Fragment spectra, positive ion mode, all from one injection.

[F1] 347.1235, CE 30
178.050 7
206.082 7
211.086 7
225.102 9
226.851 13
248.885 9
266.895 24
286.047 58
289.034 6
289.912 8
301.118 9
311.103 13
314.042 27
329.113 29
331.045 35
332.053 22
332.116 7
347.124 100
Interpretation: Best ion formula, uncertain: C17H19N2O6+.

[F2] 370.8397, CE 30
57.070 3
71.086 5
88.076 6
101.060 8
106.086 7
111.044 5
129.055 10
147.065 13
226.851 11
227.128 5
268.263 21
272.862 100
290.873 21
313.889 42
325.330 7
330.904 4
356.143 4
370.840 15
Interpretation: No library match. No confident formula. Precursor loses HPO3 to 290.873, H3PO4 to 272.862. Fragments with one fitting formula: 147.065 C6H11O4+, 129.055 C6H9O3+, 111.044 C6H7O2+, 106.086 C4H12NO2+, 101.060 C5H9O2+, 88.076 C4H10NO+.

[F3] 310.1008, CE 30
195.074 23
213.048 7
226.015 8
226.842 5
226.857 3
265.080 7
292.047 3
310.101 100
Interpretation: Best ion formula, uncertain: C11H17N3NaO6+.
Ranked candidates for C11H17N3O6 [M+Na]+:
  0.27 Asp-Gly-Pro, NC(CC(=O)O)C(=O)NCC(=O)N1CCCC1C(=O)O
  0.73 not listed
Fragment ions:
  310.101 = precursor
  265.080 = C10H14N2NaO5+ (loss of CH3NO)
  213.048 = C6H10N2NaO5+ (loss of C5H7NO)
  195.074 = C7H12N2NaO3+ (loss of C4H5NO3)

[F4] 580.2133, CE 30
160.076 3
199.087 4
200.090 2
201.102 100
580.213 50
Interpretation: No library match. Ranked ion formulas (unconfirmed): C26H34N3O12+ (score 0.30, explains 83%).

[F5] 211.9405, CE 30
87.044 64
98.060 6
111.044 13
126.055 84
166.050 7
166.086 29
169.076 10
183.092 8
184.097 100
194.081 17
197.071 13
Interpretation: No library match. No confident formula.

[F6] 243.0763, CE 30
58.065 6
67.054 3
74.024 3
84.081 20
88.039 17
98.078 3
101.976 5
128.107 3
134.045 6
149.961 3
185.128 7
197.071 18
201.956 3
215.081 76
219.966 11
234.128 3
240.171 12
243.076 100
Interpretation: Ion C13H11N2O3+, likely [M+H]+ of C13H10N2O3; structure open.
Fragment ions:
  243.076 = precursor
  215.081 = C12H11N2O2+ (loss of CO)
  197.071 = C12H9N2O+ (loss of CH2O2)
  88.039 = C3H6NO2+ (loss of C10H5NO)
  67.054 = C5H7+ (loss of C8H4N2O3)

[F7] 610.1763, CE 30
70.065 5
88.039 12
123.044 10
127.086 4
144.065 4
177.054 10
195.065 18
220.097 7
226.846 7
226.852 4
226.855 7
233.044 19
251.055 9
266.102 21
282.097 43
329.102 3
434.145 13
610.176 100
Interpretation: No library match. Ranked ion formulas (unconfirmed): C27H32NO15+ (score 0.89, explains 82%). Assuming C27H32NO15+: fragments: 434.145 C21H24NO9+, 329.102 C18H17O6+, 282.097 C13H16NO6+, 266.102 C13H16NO5+, 251.055 C12H11O6+, 233.044 C12H9O5+, 220.097 C12H14NO3+, 195.065 C10H11O4+, 177.054 C10H9O3+, 123.044 C7H7O2+. Precursor loses C6H8O6 to 434.145.

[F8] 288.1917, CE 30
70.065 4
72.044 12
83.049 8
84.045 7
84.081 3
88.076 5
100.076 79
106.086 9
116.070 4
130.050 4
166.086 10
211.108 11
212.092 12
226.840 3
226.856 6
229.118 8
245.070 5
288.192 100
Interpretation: Best ion formula, uncertain: C13H26N3O4+. This spectrum alone may not be enough to confirm it.
Ranked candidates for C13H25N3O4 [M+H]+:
  0.09 Val-Gly-Ile, CCC(C)C(NC(=O)CNC(=O)C(N)C(C)C)C(=O)O
  0.07 Val-Gly-Leu, CC(C)CC(NC(=O)CNC(=O)C(N)C(C)C)C(=O)O
  0.84 not listed
Fragment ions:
  288.192 = precursor
  229.118 = C10H17N2O4+ (loss of C3H9N)
  211.108 = C10H15N2O3+ (loss of C3H11NO)
  130.050 = C5H8NO3+ (loss of C8H18N2O)
  116.070 = C5H10NO2+ (loss of C8H16N2O2)
  106.086 = C4H12NO2+ (loss of C9H14N2O2)
  100.076 = C5H10NO+ (loss of C8H16N2O3)
  88.076 = C4H10NO+
  84.045 = C4H6NO+
  83.049 = C5H7O+
  72.044 = C3H6NO+
  70.065 = C4H8N+

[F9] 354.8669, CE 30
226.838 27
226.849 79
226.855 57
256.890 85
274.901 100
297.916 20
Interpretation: Likely inorganic or metal-containing ion.

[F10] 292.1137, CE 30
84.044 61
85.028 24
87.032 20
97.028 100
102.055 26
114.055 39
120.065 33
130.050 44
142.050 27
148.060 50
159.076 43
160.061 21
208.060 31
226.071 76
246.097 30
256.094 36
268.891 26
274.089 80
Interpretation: Tentatively Asp-Gly-Thr, CC(O)C(NC(=O)CNC(=O)C(N)CC(=O)O)C(=O)O or a related isomer (C10H17N3O7, [M+H]+).
Ranked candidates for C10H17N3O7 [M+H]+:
  0.41 Asp-Gly-Thr, CC(O)C(NC(=O)CNC(=O)C(N)CC(=O)O)C(=O)O
  0.59 not listed
Fragment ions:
  160.061 = C6H10NO4+ (loss of C4H8N2O3)
  159.076 = C6H11N2O3+ (loss of C4H7NO4)
  148.060 = C5H10NO4+ (loss of C5H8N2O3)
  142.050 = C6H8NO3+ (loss of C4H10N2O4)
  130.050 = C5H8NO3+ (loss of C5H10N2O4)
  120.065 = C4H10NO3+ (loss of C6H8N2O4)
  114.055 = C5H8NO2+ (loss of C5H10N2O5)
  102.055 = C4H8NO2+ (loss of C6H10N2O5)
  97.028 = C5H5O2+ (loss of C5H13N3O5)
  85.028 = C4H5O2+
  84.044 = C4H6NO+

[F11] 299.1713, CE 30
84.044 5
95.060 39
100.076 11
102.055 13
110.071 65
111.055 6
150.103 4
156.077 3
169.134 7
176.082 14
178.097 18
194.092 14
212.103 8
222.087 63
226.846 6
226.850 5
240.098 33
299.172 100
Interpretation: Best ion formula, uncertain: C12H20N8Na+. This ion alone may not settle the call.
Fragment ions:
  299.172 = precursor
  212.103 = C10H13N4Na+•
  150.103 = C8H12N3+ (loss of C4H8N5Na)
  110.071 = C5H8N3+ (loss of C7H12N5Na)
  95.060 = C5H7N2+

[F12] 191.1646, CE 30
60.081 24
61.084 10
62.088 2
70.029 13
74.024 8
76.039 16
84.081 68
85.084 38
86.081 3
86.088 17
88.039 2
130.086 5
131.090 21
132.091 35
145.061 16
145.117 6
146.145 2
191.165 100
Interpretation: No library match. No confident formula. Precursor loses C3H9N to 132.091.

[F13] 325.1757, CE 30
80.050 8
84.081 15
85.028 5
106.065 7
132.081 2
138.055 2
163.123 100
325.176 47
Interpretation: [M]+ of C16H25N2O5; best candidate, uncertain: CN1CCCC1c1ccc[n+](C2OC(CO)C(O)C(O)C2O)c1.
Ranked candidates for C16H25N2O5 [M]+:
  0.66 CN1CCCC1c1ccc[n+](C2OC(CO)C(O)C(O)C2O)c1
  0.34 not listed
Fragment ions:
  325.176 = precursor
  163.123 = C10H15N2+ (loss of C6H10O5)
  106.065 = C7H8N+
  85.028 = C4H5O2+
  84.081 = C5H10N+
  80.050 = C5H6N+

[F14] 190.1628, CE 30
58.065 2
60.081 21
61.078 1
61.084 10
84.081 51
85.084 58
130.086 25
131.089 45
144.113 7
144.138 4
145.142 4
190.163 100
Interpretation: Composition C9H21N2O2+; not identified further. What was isolated is the M+1 isotope of that ion.

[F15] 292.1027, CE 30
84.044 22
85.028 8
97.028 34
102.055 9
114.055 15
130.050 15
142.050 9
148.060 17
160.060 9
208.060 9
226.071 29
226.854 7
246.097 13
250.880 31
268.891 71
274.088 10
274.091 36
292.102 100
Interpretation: Best ion formula, uncertain: C11H18NO8+.
Fragment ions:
  292.102 = precursor
  274.091 = C11H16NO7+ (loss of H2O)
  246.097 = C10H16NO6+ (loss of CH2O2)
  226.071 = C10H12NO5+ (loss of CH6O3)
  208.060 = C10H10NO4+ (loss of CH8O4)
  160.060 = C6H10NO4+ (loss of C5H8O4)
  148.060 = C5H10NO4+ (loss of C6H8O4)
  142.050 = C6H8NO3+ (loss of C5H10O5)
  130.050 = C5H8NO3+ (loss of C6H10O5)
  114.055 = C5H8NO2+ (loss of C6H10O6)
  102.055 = C4H8NO2+ (loss of C7H10O6)
  97.028 = C5H5O2+ (loss of C6H13NO6)
  85.028 = C4H5O2+
  84.044 = C4H6NO+

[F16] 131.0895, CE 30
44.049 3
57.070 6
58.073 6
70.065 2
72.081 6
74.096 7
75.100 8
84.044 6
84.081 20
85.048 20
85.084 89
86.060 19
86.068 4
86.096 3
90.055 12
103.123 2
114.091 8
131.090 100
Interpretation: Composition C6H12NO2+; not identified further. What was isolated is the M+1 isotope of that ion.

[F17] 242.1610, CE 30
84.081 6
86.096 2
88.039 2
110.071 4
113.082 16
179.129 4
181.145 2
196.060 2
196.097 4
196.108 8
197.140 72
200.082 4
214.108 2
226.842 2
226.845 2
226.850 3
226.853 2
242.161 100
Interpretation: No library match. Ranked ion formulas (unconfirmed): C10H20N5O2+ (score 0.29, explains 68%). Precursor loses CH3NO to 197.140. Fragments with one fitting formula: 113.082 C4H9N4+, 110.071 C5H8N3+, 84.081 C5H10N+.

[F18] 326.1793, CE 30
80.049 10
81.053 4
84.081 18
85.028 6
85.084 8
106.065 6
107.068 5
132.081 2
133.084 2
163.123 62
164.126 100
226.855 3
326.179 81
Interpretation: Best ion formula, uncertain: C16H25N2O5+. What was isolated is the M+1 isotope of that ion.

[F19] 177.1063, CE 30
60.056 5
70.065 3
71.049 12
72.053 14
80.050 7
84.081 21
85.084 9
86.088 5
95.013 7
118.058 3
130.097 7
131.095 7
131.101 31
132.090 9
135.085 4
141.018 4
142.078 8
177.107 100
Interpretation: Composition C6H14N3O3+; not identified further. What was isolated is the M+1 isotope of that ion.

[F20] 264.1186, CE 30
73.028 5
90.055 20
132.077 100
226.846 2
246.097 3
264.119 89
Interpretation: [M+H]+ of C9H17N3O6; best candidate, uncertain: Creatine riboside, CN(CC(=O)O)C(N)=NC1OC(CO)C(O)C1O.
Ranked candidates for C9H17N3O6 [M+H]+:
  0.50 Creatine riboside, CN(CC(=O)O)C(N)=NC1OC(CO)C(O)C1O
  0.03 CN(CC(=O)OC1OCC(O)C(O)C1O)C(=N)N (in silico)
  0.47 not listed
Fragment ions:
  264.119 = precursor
  132.077 = C4H10N3O2+ (loss of C5H8O4)
  90.055 = C3H8NO2+ (loss of C6H10N2O4)
  73.028 = C3H5O2+ (loss of C6H13N3O4)

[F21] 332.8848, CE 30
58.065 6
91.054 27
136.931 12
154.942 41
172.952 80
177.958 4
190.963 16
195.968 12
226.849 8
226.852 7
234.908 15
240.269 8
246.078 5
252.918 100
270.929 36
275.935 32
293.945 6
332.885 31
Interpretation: Likely inorganic or metal-containing ion.

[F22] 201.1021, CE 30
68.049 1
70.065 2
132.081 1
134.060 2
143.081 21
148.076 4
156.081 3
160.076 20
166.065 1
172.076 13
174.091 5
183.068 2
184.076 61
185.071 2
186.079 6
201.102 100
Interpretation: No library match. No confident formula. Precursor loses NH3 to 184.076.

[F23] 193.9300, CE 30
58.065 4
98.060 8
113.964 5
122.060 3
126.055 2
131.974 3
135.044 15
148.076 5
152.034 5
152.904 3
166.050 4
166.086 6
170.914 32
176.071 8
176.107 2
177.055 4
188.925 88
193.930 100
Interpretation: Likely inorganic or metal-containing ion.

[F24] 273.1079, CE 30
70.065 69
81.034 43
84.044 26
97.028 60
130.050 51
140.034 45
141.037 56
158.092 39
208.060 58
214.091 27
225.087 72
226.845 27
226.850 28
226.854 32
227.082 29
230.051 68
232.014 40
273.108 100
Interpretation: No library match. No confident formula. Fragments with one fitting formula: 140.034 C6H6NO3+, 130.050 C5H8NO3+, 97.028 C5H5O2+, 84.044 C4H6NO+, 81.034 C5H5O+, 70.065 C4H8N+. Possible markers: 84.044 (glutamate or glutamine fragment), 70.065 (proline immonium).

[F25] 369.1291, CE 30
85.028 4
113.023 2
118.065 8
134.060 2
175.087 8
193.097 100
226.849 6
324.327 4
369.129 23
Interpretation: Tentatively 3-hydroxycotinine glucuronide, CN1C(=O)C(OC2OC(C(=O)O)C(O)C(O)C2O)CC1c1cccnc1 or a related isomer (C16H20N2O8, [M+H]+). Likely class: Organooxygen compounds.
Ranked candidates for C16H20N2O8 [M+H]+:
  0.42 3-hydroxycotinine glucuronide, CN1C(=O)C(OC2OC(C(=O)O)C(O)C(O)C2O)CC1c1cccnc1
  0.14 CN1C(=O)CC(OC2OC(C(=O)O)C(O)C(O)C2O)C1c1cccnc1
  0.08 CN1C(=O)C(O)CC1c1ccc[n+](C2OC(C(=O)[O-])C(O)C(O)C2O)c1
  0.36 not listed
Fragment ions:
  369.129 = precursor
  193.097 = C10H13N2O2+ (loss of C6H8O6)
  175.087 = C10H11N2O+ (loss of C6H10O7)
  118.065 = C8H8N+
